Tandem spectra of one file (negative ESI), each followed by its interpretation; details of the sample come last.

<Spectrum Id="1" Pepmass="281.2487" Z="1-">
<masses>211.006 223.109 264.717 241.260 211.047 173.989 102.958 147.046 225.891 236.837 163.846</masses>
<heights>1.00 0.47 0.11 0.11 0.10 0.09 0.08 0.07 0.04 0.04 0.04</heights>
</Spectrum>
Ion formula probably C18H33O2-. Some main peaks are unassigned, so the spectrum may be mixed. tR 442 s. Collision energy 40.

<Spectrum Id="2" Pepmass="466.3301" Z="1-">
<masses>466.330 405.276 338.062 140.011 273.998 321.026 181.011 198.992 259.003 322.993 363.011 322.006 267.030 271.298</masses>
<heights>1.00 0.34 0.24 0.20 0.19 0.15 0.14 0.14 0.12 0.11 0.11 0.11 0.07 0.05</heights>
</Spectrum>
Ion formula probably C23H49NO6P-. tR 443 s. Collision energy 20.

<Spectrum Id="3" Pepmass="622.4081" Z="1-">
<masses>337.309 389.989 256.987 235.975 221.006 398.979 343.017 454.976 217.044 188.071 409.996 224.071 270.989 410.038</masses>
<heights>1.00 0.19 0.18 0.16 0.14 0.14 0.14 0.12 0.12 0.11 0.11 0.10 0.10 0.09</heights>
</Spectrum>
Tentatively the lipid LPC 22:1 (C30H60NO7P, [M+HCOO]-). (p = 0.58). tR 455 s. Collision energy 40.
Peak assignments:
188.071 C11H10NO2-
221.006 C3H10O9P-
224.071 C14H10NO2-
337.309 C22H41O2-

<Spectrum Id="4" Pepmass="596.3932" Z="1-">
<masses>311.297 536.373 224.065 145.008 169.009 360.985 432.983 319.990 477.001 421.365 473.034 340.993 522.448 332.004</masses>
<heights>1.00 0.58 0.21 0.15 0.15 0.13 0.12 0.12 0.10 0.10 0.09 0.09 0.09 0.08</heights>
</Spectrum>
Ion formula C29H59NO9P-; adduct and structure open. tR 457 s. Collision energy 20.

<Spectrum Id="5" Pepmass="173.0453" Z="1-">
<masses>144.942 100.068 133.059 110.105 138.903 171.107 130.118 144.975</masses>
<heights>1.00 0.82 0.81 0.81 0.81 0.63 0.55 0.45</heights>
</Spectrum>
Ion formula probably C7H9O5-. Some main peaks are unassigned, so the spectrum may be mixed. tR 458 s. Collision energy 20.

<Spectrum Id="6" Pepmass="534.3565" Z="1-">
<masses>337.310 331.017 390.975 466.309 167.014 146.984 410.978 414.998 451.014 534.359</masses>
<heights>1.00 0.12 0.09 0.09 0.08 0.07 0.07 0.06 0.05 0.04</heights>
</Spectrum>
Ion formula probably C27H53NO7P-. Class: Glycerophospholipids. (p = 0.84). tR 462 s. Collision energy 20.
Peak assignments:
146.984 C4H4O4P-
337.310 C22H41O2-
466.309 C26H45NO4P- loss of CH8O3
534.359 C27H53NO7P- (precursor)

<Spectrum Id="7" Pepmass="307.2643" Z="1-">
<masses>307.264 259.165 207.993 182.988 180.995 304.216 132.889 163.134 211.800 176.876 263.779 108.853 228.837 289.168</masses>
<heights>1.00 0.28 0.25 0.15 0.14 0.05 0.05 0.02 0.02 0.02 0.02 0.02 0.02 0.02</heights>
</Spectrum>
Ion formula probably C20H35O2-. tR 463 s. Collision energy 20.

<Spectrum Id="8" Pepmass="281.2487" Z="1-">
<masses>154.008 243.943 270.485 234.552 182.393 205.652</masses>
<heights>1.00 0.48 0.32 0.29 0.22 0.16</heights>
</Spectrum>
Ion formula C18H33O2-; adduct and structure open. This scan alone may not settle the call. Some main peaks are unassigned, so the spectrum may be mixed. tR 467 s. Collision energy 40.

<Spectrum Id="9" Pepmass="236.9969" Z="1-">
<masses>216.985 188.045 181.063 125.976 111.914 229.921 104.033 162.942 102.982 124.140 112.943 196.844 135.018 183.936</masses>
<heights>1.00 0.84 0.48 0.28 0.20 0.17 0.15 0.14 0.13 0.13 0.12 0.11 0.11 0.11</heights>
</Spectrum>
No formula scored well. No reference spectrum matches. tR 468 s. Collision energy 40.

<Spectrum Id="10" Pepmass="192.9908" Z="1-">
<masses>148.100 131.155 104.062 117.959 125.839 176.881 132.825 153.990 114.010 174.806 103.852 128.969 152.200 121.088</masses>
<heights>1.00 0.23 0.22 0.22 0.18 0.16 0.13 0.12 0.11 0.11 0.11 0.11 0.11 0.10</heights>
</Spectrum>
Precursor loses C2H5NO2 to 117.959. No formula scored well. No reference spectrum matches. tR 470 s. Collision energy 40.

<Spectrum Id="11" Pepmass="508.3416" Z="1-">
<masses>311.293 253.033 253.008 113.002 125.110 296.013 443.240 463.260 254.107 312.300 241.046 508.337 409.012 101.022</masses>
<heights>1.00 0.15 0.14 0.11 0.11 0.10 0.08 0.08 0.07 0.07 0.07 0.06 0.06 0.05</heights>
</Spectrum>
Ion formula probably C25H51NO7P-. tR 470 s. Collision energy 20.

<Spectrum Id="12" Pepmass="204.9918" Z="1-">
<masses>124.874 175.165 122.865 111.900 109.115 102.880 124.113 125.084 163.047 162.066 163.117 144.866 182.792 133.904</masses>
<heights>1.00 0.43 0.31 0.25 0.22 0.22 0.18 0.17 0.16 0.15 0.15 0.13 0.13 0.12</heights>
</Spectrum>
No formula scored well. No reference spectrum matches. tR 473 s. Collision energy 40.

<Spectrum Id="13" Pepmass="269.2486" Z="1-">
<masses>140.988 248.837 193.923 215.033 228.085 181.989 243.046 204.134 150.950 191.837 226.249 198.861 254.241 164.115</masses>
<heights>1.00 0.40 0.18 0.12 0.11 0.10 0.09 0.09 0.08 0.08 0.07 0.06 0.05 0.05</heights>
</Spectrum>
Ion formula C17H33O2-; adduct and structure open. Some main peaks are unassigned, so the spectrum may be mixed. tR 478 s. Collision energy 40.

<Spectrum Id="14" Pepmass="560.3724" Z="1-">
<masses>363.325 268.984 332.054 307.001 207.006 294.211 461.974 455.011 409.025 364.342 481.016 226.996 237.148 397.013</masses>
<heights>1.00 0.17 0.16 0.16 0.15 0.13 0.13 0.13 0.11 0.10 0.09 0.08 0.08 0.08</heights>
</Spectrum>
Ion formula probably C29H55NO7P-. Class: Glycerophospholipids. (p = 0.66) The spectrum may be mixed. tR 480 s. Collision energy 20.
Peak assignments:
207.006 C6H8O6P-
237.148 C14H21O3-
363.325 C24H43O2-

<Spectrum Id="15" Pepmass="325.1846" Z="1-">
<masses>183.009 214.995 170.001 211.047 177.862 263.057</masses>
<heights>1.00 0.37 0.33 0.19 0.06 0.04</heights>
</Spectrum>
Ion formula probably C18H29O3S-. Some main peaks are unassigned, so the spectrum may be mixed. tR 485 s. Collision energy 40.

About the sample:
MS platform: Agilent 6560 Ion Mobility
Preparation in this study: Cell lysis, methanol protein precipitation, MTBE liquid-liquid extraction with SPLASH LIPIDOMIX; hydrophobic phase analysed by reversed-phase LC-MS (Hypersil GOLD aQ) on Agilent 6560 ion mobility, negative mode.
Sample metadata: run type: pooled QC; method: negative mode, DDA, reversed phase lipidomics; chromatography: Reversed phase; Thermo Hypersil GOLD aQ (100 x 2.1mm,1.9um); material: Kidney
Title: Hypertonic stress promotes intracellular lipid accumulation via glutamine anaplerosis
